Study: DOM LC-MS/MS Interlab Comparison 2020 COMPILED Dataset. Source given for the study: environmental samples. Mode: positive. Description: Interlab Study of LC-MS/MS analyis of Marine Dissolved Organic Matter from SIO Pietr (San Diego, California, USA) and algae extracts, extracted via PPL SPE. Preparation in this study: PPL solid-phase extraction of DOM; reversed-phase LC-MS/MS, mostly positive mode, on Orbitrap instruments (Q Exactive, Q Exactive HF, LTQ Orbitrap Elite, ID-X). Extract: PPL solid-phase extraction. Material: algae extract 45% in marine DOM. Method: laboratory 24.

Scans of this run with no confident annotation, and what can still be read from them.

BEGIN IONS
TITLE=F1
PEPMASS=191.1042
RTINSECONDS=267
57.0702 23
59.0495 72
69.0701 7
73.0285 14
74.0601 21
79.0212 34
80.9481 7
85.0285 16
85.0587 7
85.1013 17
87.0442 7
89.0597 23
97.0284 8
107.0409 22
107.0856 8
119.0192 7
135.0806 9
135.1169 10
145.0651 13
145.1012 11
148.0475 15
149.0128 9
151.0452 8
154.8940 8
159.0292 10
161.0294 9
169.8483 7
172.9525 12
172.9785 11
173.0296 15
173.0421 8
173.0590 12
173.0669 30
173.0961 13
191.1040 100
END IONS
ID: Ion formula probably C10H16NaO2+. This scan alone may not settle the call.

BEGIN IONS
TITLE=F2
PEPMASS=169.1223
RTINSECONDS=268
81.0700 11 C6H9+ loss of C4H8O2
85.0590 100
93.0700 13 C7H9+ loss of C3H8O2
95.0856 8 C7H11+ loss of C3H6O2
97.0077 31
107.0856 41 C8H11+ loss of C2H6O2
109.0649 13 C7H9O+ loss of C3H8O
109.1013 14 C8H13+ loss of C2H4O2
123.0805 6 C8H11O+ loss of C2H6O
123.1169 22 C9H15+ loss of CH2O2
133.0347 7
133.1013 12 C10H13+ loss of 2 H2O
151.0009 14
151.0452 6
151.1119 22 C10H15O+ loss of H2O
169.1225 10 precursor
END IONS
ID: Ion C10H17O2+, likely [M+H]+ of C10H16O2; structure open. Confidence 0.95.

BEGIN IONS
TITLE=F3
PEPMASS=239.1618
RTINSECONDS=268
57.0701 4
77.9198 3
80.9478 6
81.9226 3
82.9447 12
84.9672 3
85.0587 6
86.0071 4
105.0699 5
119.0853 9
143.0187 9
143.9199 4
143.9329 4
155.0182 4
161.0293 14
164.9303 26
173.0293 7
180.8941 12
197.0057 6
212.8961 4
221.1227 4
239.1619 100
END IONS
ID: Ion formula probably C12H24NaO3+. This ion alone may not settle the call.

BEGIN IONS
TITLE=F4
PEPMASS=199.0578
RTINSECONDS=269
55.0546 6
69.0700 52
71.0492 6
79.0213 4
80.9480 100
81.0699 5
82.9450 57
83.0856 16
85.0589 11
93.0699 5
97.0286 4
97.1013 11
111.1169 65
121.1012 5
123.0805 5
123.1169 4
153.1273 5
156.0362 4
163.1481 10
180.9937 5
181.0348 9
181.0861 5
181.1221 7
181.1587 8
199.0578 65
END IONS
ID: Ion formula probably C7H12NaO5+. Much of the strong signal is not assigned to this ion.

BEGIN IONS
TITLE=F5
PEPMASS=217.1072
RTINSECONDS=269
55.0545 5 C4H7+
69.0700 21 C5H9+
70.0653 3
71.0492 3 C4H7O+
71.0856 3 C5H11+
80.9478 4
82.9449 7
83.0492 5 C5H7O+
89.0598 10 C4H9O2+
101.0598 7 C5H9O2+
111.0441 20 C6H7O2+
111.1169 35 C8H15+
124.9377 8
129.0547 13 C6H9O3+ loss of C4H8O2
129.1274 3 C8H17O+ loss of C2O4
133.0348 3
138.8229 2
138.9736 6
151.0451 3
155.0704 51 C8H11O3+ loss of C2H6O2
156.9544 4
173.0810 59 C8H13O4+ loss of C2H4O
175.0454 4
185.0424 3
198.9746 39
199.0454 3
199.0965 6 C10H15O4+ loss of H2O
217.1065 100 precursor
END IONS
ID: Ion C10H17O5+, likely [M+H]+ of C10H16O5; structure open. Confidence 0.82.
Possible structures (probability): Lactone G (AA-DEG), O=C1CCCCC(=O)OCCOCCO1 as [M+H]+, p=0.32; bis(2-hydroxyethyl) hexanedioate, O=C(CCCCC(=O)OCCO)OCCO as [M+H-H2O]+, p=0.08; none of these, p=0.60

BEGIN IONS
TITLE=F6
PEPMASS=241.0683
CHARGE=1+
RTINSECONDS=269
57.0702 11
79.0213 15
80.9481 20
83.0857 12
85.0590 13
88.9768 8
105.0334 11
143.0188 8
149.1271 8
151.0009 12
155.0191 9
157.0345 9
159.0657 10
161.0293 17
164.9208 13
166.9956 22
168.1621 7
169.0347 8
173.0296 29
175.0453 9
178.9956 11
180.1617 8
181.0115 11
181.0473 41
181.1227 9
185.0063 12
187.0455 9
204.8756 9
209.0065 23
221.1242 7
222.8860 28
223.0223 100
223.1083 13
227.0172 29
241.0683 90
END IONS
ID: Composition C9H14NaO6+; not identified further.

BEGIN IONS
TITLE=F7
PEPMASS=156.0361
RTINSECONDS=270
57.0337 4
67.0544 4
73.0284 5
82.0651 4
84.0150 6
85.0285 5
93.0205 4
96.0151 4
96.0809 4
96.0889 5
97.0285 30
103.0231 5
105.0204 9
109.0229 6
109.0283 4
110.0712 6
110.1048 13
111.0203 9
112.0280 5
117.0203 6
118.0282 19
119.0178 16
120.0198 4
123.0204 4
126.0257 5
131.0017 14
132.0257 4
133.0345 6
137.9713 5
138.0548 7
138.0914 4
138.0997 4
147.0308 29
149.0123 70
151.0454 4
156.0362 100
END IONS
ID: By mass alone: 82.0651 C5H8N+.

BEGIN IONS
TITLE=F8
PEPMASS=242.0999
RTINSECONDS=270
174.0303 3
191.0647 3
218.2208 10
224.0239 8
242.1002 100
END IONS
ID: Composition C9H17NNaO5+; not identified further. This ion alone may not settle the call.

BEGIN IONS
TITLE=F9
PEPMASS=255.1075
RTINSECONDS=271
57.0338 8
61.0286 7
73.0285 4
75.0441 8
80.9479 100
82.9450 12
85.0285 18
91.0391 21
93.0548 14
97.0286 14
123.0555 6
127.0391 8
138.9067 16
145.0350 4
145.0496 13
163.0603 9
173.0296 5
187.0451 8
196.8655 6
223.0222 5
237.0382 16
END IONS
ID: Ion C9H19O8+, likely [M+H]+ of C9H18O8; structure open.

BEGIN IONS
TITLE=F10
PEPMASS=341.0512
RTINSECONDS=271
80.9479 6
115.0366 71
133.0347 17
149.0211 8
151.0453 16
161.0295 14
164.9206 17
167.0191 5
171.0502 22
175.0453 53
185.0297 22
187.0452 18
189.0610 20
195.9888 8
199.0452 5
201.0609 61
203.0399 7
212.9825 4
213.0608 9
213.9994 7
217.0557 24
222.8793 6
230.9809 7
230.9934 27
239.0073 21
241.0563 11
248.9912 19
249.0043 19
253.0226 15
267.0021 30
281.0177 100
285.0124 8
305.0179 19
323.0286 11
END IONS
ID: Ion formula probably C9H18NaO10S+.

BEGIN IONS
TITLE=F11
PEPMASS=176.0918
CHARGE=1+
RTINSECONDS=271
56.0498 6 C3H6N+
74.0600 6 C3H8NO+
84.0445 71 C4H6NO+ loss of C3H8O3
85.0284 4 C4H5O2+ loss of C3H9NO2
98.0601 12 C5H8NO+ loss of C2H6O3
100.0757 4 C5H10NO+ loss of C2H4O3
102.0550 13 C4H8NO2+ loss of C3H6O2
116.0707 100 C5H10NO2+ loss of C2H4O2
117.0547 38 C5H9O3+ loss of C2H5NO
118.0861 6 C5H12NO2+ loss of C2H2O2
130.0863 12 C6H12NO2+ loss of CH2O2
144.0657 86 C6H10NO3+ loss of CH4O
144.1020 13
158.0813 20 C7H12NO3+ loss of H2O
159.0654 19 C7H11O4+ loss of NH3
176.0919 45 precursor
END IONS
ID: Tentatively dimethyl 2-aminopentanedioate, COC(=O)CCC(N)C(=O)OC (C7H13NO4, [M+H]+). Likely class: Carboxylic acids and derivatives. Confidence 0.51.
Possible structures for C7H13NO4 [M+H]+ (probability): dimethyl 2-aminopentanedioate, COC(=O)CCC(N)C(=O)OC, p=0.51; none of these, p=0.49

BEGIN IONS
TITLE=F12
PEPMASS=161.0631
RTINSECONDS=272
61.0109 8 C2H5S+
71.0492 11 C4H7O+ loss of C3H6OS
84.0809 4
87.0442 7 C4H7O2+ loss of C3H6S
99.0441 54 C5H7O2+ loss of C2H6S
101.0598 9 C5H9O2+ loss of C2H4S
105.0699 3
119.0188 5
129.0546 7
133.0346 5
133.0649 9
137.0299 3
144.1021 5
151.0453 3
161.0632 100 precursor
END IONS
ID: Ion formula probably C7H13O2S+. The call may need more than this one scan. Confidence 0.70.

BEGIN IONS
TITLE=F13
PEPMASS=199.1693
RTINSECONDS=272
55.0545 11 C4H7+
57.0703 6 C4H9+
69.0700 67 C5H9+
71.0493 5 C4H7O+
80.9479 100
82.9449 48
83.0855 17 C6H11+
85.0589 15
93.0700 8 C7H9+
95.0856 4 C7H11+
97.1013 11 C7H13+
107.0857 6 C8H11+ loss of C4H12O2
111.0805 4 C7H11O+ loss of C5H12O
111.1169 64 C8H15+ loss of C4H8O2
121.1012 9 C9H13+ loss of C3H10O2
123.0805 9
135.1171 5 C10H15+ loss of C2H8O2
139.0757 5
153.1275 6 C10H17O+ loss of C2H6O
157.0973 5
163.0279 5
163.1477 12 C12H19+ loss of 2 H2O
181.0116 5
181.0350 15
181.0861 5
181.1224 7
181.1589 9 C12H21O+ loss of H2O
199.1691 7 precursor
END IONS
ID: Composition C12H23O2+; not identified further. Confidence 1.00.

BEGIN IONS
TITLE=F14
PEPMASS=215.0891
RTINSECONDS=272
57.0701 2 C4H9+
69.0700 4 C5H9+
71.0492 4 C4H7O+
78.0579 2
80.9479 18
81.0701 2 C6H9+
83.0855 2 C6H11+
85.0590 3
95.0490 2 C6H7O+
95.0856 4 C7H11+
96.9219 7
97.0650 4 C6H9O+
99.0441 2 C5H7O2+
101.0599 3 C5H9O2+
109.1012 9
118.1525 2
119.0190 2
123.0806 10 C8H11O+ loss of H5NaO4
124.1319 2
127.1118 42
129.0546 2 C6H9O3+ loss of C2H7NaO2
147.0655 2 C6H11O4+ loss of C2H5NaO
155.1068 2
156.9545 14
173.1173 2
178.9953 2
180.0681 2
187.0456 2
197.0923 2
197.1293 3
200.0034 2
215.0893 100 precursor
END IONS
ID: Ion formula probably C8H16NaO5+. The call may need more than this one scan. Confidence 0.74.

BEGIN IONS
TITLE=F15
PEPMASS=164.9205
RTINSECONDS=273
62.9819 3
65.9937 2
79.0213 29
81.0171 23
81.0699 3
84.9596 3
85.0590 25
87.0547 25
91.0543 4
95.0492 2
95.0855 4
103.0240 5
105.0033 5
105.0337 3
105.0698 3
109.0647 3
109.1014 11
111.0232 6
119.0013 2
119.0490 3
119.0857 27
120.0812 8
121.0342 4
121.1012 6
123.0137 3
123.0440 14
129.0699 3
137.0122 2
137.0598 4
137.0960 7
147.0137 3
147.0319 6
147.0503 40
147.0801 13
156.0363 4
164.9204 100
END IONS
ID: Not annotated.

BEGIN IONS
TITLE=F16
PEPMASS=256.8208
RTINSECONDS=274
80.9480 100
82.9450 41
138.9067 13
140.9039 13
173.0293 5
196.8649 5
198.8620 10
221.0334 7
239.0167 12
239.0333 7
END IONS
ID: Likely inorganic or metal-containing ion. Confidence 0.80.
